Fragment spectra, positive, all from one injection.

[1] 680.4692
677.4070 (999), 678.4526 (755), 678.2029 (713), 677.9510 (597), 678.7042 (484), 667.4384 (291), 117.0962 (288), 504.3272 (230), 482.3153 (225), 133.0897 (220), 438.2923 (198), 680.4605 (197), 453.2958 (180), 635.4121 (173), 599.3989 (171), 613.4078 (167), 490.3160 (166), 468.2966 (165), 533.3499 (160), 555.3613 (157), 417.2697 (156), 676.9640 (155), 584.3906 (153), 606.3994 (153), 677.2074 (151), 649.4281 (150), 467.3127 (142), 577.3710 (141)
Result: Mass differences fit CH5N to 649.4281, C2H7N to 635.4121. RT 713 s.

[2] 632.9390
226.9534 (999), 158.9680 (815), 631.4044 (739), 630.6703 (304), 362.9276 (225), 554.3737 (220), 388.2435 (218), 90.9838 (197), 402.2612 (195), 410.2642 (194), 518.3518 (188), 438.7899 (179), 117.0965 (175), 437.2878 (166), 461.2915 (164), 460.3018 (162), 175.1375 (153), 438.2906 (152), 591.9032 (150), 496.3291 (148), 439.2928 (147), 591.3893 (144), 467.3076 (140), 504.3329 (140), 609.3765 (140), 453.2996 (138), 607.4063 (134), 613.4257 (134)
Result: Likely inorganic or metal-containing ion. This scan alone may not settle the call. (p = 0.73). RT 709 s.

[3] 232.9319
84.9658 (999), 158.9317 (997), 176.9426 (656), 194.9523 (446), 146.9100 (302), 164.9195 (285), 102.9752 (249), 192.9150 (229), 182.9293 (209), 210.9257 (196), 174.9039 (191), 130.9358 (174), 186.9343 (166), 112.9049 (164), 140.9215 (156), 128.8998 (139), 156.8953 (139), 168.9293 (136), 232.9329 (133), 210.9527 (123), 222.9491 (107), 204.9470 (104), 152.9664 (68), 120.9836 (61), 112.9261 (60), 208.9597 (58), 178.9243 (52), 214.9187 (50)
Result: Likely inorganic or metal-containing ion. (p = 0.80). RT 748 s.

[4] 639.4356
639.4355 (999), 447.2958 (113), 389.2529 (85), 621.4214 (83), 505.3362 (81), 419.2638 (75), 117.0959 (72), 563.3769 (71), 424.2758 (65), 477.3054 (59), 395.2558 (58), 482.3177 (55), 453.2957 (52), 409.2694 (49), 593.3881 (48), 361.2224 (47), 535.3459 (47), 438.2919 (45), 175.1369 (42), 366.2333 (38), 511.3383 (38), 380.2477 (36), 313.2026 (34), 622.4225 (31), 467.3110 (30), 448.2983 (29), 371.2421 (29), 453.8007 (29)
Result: Mass differences fit H2O to 621.4214. Formula candidates: C33H59N4O8+, score 0.22. RT 607 s.

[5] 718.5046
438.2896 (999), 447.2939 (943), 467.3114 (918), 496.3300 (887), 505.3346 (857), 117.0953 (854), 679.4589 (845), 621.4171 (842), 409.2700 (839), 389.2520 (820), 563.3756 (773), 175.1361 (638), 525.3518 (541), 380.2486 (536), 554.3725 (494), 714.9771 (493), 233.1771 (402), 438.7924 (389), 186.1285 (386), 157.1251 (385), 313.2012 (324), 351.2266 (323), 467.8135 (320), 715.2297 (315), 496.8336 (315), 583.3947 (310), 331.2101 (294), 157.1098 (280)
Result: Formula candidates: C38H73NO9P+, score 0.28. RT 702 s.

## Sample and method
Sample origin: Mus musculus
Instrument: impact
Preparation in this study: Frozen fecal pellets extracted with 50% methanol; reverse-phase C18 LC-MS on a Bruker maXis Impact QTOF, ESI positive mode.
This injection: extract: 50% methanol; material: feces; latitude and longitude as deposited: 32.84 N, 117.26 W; health: Chagas disease (infected); method: LC-MS C18 positive ESI, maXis Impact; time: day 90 post-infection; treatment: Trypanosoma cruzi infection (CL+Luc); infection phase: post
Keywords: Chagas, fecal, Trypanosoma cruzi
